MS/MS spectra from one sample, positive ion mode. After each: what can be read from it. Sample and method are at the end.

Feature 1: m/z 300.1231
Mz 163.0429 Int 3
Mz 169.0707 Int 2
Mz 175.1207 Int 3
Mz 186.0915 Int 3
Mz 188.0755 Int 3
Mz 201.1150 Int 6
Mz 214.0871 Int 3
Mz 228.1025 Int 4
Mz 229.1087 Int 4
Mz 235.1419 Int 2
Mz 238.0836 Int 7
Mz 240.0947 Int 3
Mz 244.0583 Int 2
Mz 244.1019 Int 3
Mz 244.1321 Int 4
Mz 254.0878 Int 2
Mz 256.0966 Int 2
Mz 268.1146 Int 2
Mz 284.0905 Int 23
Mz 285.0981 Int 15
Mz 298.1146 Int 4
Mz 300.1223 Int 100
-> Ion formula probably C17H18NO4+. Estimated probability 0.89. RT = 185 s.
Peak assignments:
186.0915: C12H12NO+
201.1150: C13H15NO+•
228.1025: C14H14NO2+ loss of C3H4O2
229.1087: C14H15NO2+•
244.1321: C15H18NO2+ loss of C2O2
256.0966: C15H14NO3+ loss of C2H4O
284.0905: C16H14NO4+ loss of CH4
285.0981: C16H15NO4+•
300.1223: C17H18NO4+ precursor

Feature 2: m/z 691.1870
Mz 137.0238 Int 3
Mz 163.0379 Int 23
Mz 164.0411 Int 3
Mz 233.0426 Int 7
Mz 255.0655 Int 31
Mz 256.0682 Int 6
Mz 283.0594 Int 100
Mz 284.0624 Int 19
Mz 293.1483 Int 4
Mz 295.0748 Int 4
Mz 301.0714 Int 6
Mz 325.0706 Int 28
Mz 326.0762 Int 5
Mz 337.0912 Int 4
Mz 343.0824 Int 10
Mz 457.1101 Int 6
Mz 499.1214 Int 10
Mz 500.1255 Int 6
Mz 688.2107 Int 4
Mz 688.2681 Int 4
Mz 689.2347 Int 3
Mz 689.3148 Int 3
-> Ion formula probably C32H35O17+. Estimated probability 0.80. RT = 192 s.
Peak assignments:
255.0655: C15H11O4+
283.0594: C16H11O5+
301.0714: C16H13O6+
325.0706: C18H13O6+
337.0912: C16H17O8+
343.0824: C18H15O7+
457.1101: C23H21O10+
499.1214: C25H23O11+

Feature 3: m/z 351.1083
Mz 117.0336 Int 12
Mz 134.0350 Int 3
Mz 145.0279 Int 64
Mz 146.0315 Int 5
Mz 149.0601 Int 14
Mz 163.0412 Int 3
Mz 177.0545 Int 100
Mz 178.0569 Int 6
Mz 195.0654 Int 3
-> Composition C17H19O8+; not identified further. Class: Cinnamic acids and derivatives. Estimated probability 1.00. RT = 234 s.
Chance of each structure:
3-O-Feruloylquinic acid, COc1cc(C=CC(=O)OC2CC(O)(C(=O)O)CC(O)C2O)ccc1O as [M+H-H2O]+ 0.30
3-Feruloyl-1,5-quinolactone, COc1cc(C=CC(=O)OC2CC3(O)CC(OC3=O)C2O)ccc1O as [M+H]+ 0.10
4-Feruloyl-1,5-quinolactone, COc1cc(C=CC(=O)OC2C(O)CC3(O)CC2OC3=O)ccc1O as [M+H]+ 0.08
4-Feruloylquinic acid, COc1cc(C=CC(=O)OC2C(O)CC(O)(C(=O)O)CC2O)ccc1O as [M+H-H2O]+ 0.07
COc1cc(C=CC(=O)OC2CC(C(=O)O)=CC(O)C2O)ccc1O as [M+H]+ 0.04
other 0.41
Peak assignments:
117.0336: C8H5O+
145.0279: C9H5O2+
149.0601: C9H9O2+
177.0545: C10H9O3+

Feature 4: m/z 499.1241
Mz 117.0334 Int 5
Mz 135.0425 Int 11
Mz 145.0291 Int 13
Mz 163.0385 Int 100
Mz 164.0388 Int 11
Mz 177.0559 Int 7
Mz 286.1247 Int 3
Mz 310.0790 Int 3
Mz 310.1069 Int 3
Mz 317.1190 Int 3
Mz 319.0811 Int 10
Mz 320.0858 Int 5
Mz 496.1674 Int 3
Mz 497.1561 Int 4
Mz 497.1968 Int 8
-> Composition C25H23O11+; not identified further. This scan alone may not settle the call. Estimated probability 0.98. RT = 235 s.
Chance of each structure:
Isochlorogenic acid A, O=C(C=Cc1ccc(O)c(O)c1)OC1CC(O)(C(=O)O)CC(OC(=O)C=Cc2ccc(O)c(O)c2)C1O as [M+H-H2O]+ 0.25
Cynarin, O=C(C=Cc1ccc(O)c(O)c1)OC1CC(OC(=O)C=Cc2ccc(O)c(O)c2)(C(=O)O)CC(O)C1O as [M+H-H2O]+ 0.08
3,4-Dicaffeoyl-1,5-quinolactone, O=C(C=Cc1ccc(O)c(O)c1)OC1CC2(O)CC(OC2=O)C1OC(=O)C=Cc1ccc(O)c(O)c1 as [M+H]+ 0.07
3,4-di-O-caffeoylquinic acid, O=C(C=Cc1ccc(O)c(O)c1)OC1CC(O)(C(=O)O)CC(O)C1OC(=O)C=Cc1ccc(O)c(O)c1 as [M+H-H2O]+ 0.05
O=C(C=Cc1ccc(O)c(O)c1)OC1C=CC(O)(C(=O)O)CC1OC(=O)C=Cc1ccc(O)c(O)c1 as [M+H]+ 0.04
other 0.51
Peak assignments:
117.0334: C8H5O+
145.0291: C9H5O2+
319.0811: C16H15O7+

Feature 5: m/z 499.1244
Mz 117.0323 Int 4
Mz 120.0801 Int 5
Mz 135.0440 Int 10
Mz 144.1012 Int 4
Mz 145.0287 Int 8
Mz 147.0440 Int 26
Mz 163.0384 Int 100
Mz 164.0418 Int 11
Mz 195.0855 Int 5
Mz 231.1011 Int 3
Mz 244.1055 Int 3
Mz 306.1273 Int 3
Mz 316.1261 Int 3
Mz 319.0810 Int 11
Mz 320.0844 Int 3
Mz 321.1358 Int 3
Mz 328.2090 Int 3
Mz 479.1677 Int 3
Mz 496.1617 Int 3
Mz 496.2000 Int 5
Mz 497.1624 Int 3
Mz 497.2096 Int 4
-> [M+H-H2O]+ of C25H24O12; probably Isochlorogenic acid A, O=C(C=Cc1ccc(O)c(O)c1)OC1CC(O)(C(=O)O)CC(OC(=O)C=Cc2ccc(O)c(O)c2)C1O or a near isomer. Class: Organooxygen compounds. Estimated probability 0.89. RT = 247 s.
Chance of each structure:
Isochlorogenic acid A, O=C(C=Cc1ccc(O)c(O)c1)OC1CC(O)(C(=O)O)CC(OC(=O)C=Cc2ccc(O)c(O)c2)C1O as [M+H-H2O]+ 0.38
3,4-di-O-caffeoylquinic acid, O=C(C=Cc1ccc(O)c(O)c1)OC1CC(O)(C(=O)O)CC(O)C1OC(=O)C=Cc1ccc(O)c(O)c1 as [M+H-H2O]+ 0.06
Cynarin, O=C(C=Cc1ccc(O)c(O)c1)OC1CC(OC(=O)C=Cc2ccc(O)c(O)c2)(C(=O)O)CC(O)C1O as [M+H-H2O]+ 0.06
3,4-Dicaffeoyl-1,5-quinolactone, O=C(C=Cc1ccc(O)c(O)c1)OC1CC2(O)CC(OC2=O)C1OC(=O)C=Cc1ccc(O)c(O)c1 as [M+H]+ 0.05
other 0.45
Peak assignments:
135.0440: C8H7O2+
145.0287: C9H5O2+
147.0440: C9H7O2+
319.0810: C16H15O7+

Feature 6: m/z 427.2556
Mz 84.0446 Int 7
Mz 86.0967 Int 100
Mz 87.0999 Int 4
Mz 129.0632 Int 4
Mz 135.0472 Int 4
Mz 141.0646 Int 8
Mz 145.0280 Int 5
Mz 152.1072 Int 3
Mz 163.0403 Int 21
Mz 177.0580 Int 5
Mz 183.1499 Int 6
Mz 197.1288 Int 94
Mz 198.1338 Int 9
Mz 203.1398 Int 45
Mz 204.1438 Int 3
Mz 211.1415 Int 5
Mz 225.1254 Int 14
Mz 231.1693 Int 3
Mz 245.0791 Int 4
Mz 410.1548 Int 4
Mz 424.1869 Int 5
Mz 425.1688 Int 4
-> Low-mass fragments fit 86.0967 C5H12N+, 84.0446 C4H6NO+. Possible markers: 86.0967 (leucine or isoleucine immonium). No formula scored well. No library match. RT = 240 s

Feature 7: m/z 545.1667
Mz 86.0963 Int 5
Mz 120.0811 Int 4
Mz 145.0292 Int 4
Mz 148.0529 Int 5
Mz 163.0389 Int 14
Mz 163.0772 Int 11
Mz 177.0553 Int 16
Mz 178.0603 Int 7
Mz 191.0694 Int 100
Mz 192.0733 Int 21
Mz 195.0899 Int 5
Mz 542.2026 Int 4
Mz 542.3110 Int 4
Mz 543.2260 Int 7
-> C27H29O12+; most likely C27H28O12 as [M+H]+. No structure assigned. Class: Organooxygen compounds. This scan alone may not settle the call. Estimated probability 0.85. RT = 283 s.
Peak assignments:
177.0553: C10H9O3+
191.0694: C11H11O3+

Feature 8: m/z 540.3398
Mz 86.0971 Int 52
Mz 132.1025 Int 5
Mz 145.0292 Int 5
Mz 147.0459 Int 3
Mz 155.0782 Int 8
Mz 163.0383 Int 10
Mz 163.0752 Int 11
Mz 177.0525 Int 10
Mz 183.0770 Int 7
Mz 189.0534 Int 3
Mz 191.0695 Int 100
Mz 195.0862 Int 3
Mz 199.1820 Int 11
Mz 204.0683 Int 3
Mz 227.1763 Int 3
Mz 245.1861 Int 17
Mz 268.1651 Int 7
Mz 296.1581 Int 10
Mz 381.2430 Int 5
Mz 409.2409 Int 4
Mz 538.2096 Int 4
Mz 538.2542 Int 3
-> C26H46N5O7+; most likely C26H45N5O7 as [M+H]+. No structure assigned. Class: Polypeptides. This scan alone may not settle the call. Estimated probability 0.84. RT = 282 s.
Peak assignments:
86.0971: C5H12N+
132.1025: C6H14NO2+
163.0752: C10H11O2+
183.0770: C8H11N2O3+
191.0695: C11H11O3+
245.1861: C12H25N2O3+
268.1651: C13H22N3O3+

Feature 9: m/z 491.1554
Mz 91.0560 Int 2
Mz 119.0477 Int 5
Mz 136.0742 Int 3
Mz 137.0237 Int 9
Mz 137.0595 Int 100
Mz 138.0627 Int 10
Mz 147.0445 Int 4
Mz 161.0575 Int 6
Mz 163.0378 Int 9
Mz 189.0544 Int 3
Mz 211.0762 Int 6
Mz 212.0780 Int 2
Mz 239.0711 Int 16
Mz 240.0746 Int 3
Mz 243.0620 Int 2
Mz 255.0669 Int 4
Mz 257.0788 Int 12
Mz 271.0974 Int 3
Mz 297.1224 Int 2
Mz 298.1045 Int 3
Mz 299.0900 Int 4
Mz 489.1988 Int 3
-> Composition C24H27O11+; not identified further. This scan alone may not settle the call. Estimated probability 0.91. RT = 226 s.
Peak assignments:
137.0237: C7H5O3+
137.0595: C8H9O2+
299.0900: C17H15O5+

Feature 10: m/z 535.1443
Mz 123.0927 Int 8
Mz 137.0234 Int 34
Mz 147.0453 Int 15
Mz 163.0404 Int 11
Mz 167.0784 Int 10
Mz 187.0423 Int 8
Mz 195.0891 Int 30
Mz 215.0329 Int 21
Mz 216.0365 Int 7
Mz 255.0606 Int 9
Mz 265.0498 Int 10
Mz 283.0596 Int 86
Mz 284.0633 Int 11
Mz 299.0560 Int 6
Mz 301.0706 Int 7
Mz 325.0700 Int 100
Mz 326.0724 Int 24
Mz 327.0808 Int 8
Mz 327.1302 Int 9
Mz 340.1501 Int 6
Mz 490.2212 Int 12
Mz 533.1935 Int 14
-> Ion formula probably C25H27O13+. This scan alone may not settle the call. Estimated probability 0.89. RT = 186 s.
Peak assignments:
137.0234: C7H5O3+
215.0329: C12H7O4+
265.0498: C16H9O4+
283.0596: C16H11O5+
299.0560: C16H11O6+
301.0706: C16H13O6+
325.0700: C18H13O6+

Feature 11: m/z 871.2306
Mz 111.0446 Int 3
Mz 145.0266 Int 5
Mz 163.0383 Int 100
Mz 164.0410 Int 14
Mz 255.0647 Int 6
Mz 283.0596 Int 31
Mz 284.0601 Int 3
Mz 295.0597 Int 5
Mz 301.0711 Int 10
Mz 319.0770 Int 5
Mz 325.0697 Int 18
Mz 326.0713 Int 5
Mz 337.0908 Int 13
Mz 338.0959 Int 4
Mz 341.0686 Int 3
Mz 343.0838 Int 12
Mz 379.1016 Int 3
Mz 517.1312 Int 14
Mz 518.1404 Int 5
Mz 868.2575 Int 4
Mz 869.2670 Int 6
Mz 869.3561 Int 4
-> Ion formula probably C41H43O21+. Estimated probability 0.62. RT = 218 s.
Peak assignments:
255.0647: C15H11O4+
283.0596: C16H11O5+
295.0597: C17H11O5+
301.0711: C16H13O6+
325.0697: C18H13O6+
337.0908: C16H17O8+
517.1312: C25H25O12+

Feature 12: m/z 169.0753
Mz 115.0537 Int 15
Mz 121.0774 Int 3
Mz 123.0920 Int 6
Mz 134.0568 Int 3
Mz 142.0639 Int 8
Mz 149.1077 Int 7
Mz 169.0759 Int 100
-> C11H9N2+; most likely C11H8N2 as [M+H]+. No structure assigned. This scan alone may not settle the call. Estimated probability 0.91. RT = 182 s.
Chance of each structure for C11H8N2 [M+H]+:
Norharman, c1ccc2c(c1)[nH]c1cnccc12 0.42
Carboline, c1ccc2c(c1)[nH]c1ncccc12 0.19
5-Carboline, c1ccc2c(c1)[nH]c1ccncc12 0.03
other 0.36
Peak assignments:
115.0537: C9H7+ loss of C2H2N2
142.0639: C10H8N+ loss of HCN
169.0759: C11H9N2+ precursor

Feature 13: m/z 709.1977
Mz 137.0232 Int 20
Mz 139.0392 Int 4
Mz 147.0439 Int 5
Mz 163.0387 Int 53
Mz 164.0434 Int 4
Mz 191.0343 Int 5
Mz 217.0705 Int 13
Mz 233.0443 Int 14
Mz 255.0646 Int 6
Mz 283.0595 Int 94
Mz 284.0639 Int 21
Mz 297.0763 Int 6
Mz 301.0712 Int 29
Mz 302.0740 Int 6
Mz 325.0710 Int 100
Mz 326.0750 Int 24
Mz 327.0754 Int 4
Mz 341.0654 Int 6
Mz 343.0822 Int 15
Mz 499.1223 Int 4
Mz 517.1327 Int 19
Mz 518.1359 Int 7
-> C32H37O18+; most likely C32H36O18 as [M+H]+. No structure assigned. Estimated probability 0.84. RT = 177 s.
Peak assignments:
137.0232: C7H5O3+
139.0392: C7H7O3+
147.0439: C9H7O2+
191.0343: C10H7O4+
217.0705: C9H13O6+
233.0443: C12H9O5+
255.0646: C15H11O4+
283.0595: C16H11O5+
297.0763: C17H13O5+
301.0712: C16H13O6+
325.0710: C18H13O6+
341.0654: C18H13O7+
343.0822: C18H15O7+
499.1223: C25H23O11+
517.1327: C25H25O12+

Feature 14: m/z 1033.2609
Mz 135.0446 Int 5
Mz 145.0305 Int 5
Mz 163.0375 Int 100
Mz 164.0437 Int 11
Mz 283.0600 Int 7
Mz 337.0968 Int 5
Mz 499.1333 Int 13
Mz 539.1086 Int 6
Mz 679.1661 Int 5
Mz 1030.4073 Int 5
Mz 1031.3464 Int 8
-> Composition C50H49O24+; not identified further. This ion alone may not settle the call. RT = 248 s

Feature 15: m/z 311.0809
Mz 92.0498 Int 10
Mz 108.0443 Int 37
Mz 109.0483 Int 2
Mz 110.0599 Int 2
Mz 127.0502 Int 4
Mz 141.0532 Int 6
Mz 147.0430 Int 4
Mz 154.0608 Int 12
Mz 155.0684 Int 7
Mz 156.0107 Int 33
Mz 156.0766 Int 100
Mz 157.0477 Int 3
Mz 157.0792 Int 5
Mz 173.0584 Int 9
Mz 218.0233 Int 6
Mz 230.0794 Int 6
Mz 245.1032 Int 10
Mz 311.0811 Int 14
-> [M+H]+ of C12H14N4O4S, probably Sulfadimethoxine, COc1cc(NS(=O)(=O)c2ccc(N)cc2)nc(OC)n1. Class: Benzene and substituted derivatives. Estimated probability 0.79. RT = 262 s.
Chance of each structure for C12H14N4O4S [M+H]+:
Sulfadimethoxine, COc1cc(NS(=O)(=O)c2ccc(N)cc2)nc(OC)n1 0.79
sulphamoprine, COc1cc(OC)nc(NS(=O)(=O)c2ccc(N)cc2)n1 0.09
Sulfadoxine, COc1ncnc(NS(=O)(=O)c2ccc(N)cc2)c1OC 0.05
other 0.07
Peak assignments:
92.0498: C6H6N+ (*c1ccc(N)cc1)
108.0443: C6H6NO+
154.0608: C6H8N3O2+ (*Nc1cc(OC)nc(OC)n1)
156.0107: C6H6NO2S+ (*S(=O)(=O)c1ccc(N)cc1)
156.0766: C6H10N3O2+ (*Nc1cc(OC)nc(OC)n1)
218.0233: C6H8N3O4S+ (*S(=O)(=O)Nc1cc(OC)nc(OC)n1)
245.1032: C12H13N4O2+ loss of H2O2S
311.0811: C12H15N4O4S+ precursor

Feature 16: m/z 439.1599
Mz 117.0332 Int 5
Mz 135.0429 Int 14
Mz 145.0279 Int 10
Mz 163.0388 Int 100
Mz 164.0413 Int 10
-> C21H27O10+; most likely C21H26O10 as [M+H]+. No structure assigned. Estimated probability 0.78. RT = 273 s.
Peak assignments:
117.0332: C8H5O+
135.0429: C8H7O2+
145.0279: C9H5O2+

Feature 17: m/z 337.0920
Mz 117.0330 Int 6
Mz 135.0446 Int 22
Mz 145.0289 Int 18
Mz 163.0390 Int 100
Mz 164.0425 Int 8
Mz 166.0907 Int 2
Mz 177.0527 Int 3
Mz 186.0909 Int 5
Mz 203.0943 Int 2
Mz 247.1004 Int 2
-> C16H17O8+; most likely C16H16O8 as [M+H]+. No structure assigned. Class: Cinnamic acids and derivatives. Estimated probability 0.80. RT = 200 s.
Chance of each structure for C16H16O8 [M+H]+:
Dactylifric acid, O=C(C=Cc1ccc(O)c(O)c1)OC1C=C(C(=O)O)CC(O)C1O 0.14
3-Caffeoylquinic acid lactone, O=C(C=Cc1ccc(O)c(O)c1)OC1CC2(O)CC(OC2=O)C1O 0.09
4-o-caffeoylshikimic acid, O=C(C=Cc1ccc(O)c(O)c1)OC1C(O)C=C(C(=O)O)CC1O 0.07
O=C(C=Cc1ccc(O)c(O)c1)OC12CC(O)C(O)C(C1)OC2=O 0.05
other 0.65
Peak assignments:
117.0330: C8H5O+
135.0446: C8H7O2+
145.0289: C9H5O2+

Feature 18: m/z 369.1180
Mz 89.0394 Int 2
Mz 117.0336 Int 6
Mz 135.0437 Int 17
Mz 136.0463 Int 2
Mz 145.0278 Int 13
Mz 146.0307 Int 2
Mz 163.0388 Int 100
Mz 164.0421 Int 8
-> C17H21O9+; most likely C17H20O9 as [M+H]+. No structure assigned. Class: Cinnamic acids and derivatives. Estimated probability 0.99. RT = 181 s.
Chance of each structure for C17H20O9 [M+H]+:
Methyl chlorogenate, COC(=O)C1(O)CC(O)C(O)C(OC(=O)C=Cc2ccc(O)c(O)c2)C1 0.30
Methyl-4-O-caffeoylquinate, COC(=O)C1(O)CC(O)C(OC(=O)C=Cc2ccc(O)c(O)c2)C(O)C1 0.11
3-O-caffeoyl-1-methylquinic acid, COC1(C(=O)O)CC(O)C(O)C(OC(=O)C=Cc2ccc(O)c(O)c2)C1 0.07
COC1(C(=O)O)CC(O)C(OC(=O)C=Cc2ccc(O)c(O)c2)C(O)C1 0.03
COC1(C(=O)O)CCC(OC(=O)C=Cc2ccc(O)c(O)c2)C(O)C1O 0.03
other 0.46
Peak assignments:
117.0336: C8H5O+
135.0437: C8H7O2+
145.0278: C9H5O2+

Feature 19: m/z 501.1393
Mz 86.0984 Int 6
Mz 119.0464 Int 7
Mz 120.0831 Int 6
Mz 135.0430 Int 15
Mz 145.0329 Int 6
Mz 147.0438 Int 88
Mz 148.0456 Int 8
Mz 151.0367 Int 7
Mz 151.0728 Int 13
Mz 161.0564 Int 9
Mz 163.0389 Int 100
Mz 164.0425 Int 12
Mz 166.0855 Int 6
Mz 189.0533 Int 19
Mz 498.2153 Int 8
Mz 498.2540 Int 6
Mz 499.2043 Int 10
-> Ion formula probably C25H25O11+. This ion alone may not settle the call. Estimated probability 0.59. RT = 261 s.
Peak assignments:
135.0430: C8H7O2+
147.0438: C9H7O2+
189.0533: C11H9O3+

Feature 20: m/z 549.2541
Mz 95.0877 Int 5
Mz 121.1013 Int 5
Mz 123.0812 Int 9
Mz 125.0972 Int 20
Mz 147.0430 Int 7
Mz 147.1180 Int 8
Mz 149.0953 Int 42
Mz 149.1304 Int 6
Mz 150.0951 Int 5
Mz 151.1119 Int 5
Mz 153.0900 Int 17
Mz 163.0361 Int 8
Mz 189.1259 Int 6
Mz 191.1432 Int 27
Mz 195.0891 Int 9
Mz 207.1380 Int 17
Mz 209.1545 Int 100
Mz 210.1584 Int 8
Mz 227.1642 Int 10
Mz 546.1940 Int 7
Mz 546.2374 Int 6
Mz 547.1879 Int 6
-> C25H41O13+; most likely C25H40O13 as [M+H]+. No structure assigned. RT = 186 s

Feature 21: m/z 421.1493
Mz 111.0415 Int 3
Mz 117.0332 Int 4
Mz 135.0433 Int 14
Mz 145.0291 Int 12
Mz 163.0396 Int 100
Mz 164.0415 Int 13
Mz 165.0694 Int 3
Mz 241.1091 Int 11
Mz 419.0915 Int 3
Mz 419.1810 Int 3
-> Ion formula probably C21H25O9+. This ion alone may not settle the call. Estimated probability 0.60. RT = 264 s.
Peak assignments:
117.0332: C8H5O+
135.0433: C8H7O2+
145.0291: C9H5O2+

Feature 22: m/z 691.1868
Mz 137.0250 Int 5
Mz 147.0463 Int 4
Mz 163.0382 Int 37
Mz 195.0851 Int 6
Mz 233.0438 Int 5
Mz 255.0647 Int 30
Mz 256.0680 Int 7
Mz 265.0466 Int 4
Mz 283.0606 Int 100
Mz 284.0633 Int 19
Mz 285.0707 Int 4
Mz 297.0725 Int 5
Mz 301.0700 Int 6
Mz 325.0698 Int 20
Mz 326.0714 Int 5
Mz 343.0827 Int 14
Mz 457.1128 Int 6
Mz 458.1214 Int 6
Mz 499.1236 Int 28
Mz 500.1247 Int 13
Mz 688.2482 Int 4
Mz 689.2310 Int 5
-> Ion formula probably C32H35O17+. Estimated probability 0.80. RT = 194 s.
Peak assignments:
195.0851: C7H15O6+
233.0438: C12H9O5+
255.0647: C15H11O4+
283.0606: C16H11O5+
301.0700: C16H13O6+
325.0698: C18H13O6+
457.1128: C23H21O10+
499.1236: C25H23O11+

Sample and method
Source given for the study: food metagenome
Instrument: maXis
Method: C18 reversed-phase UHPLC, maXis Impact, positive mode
Material: coffee
Extract: ethanol
Study: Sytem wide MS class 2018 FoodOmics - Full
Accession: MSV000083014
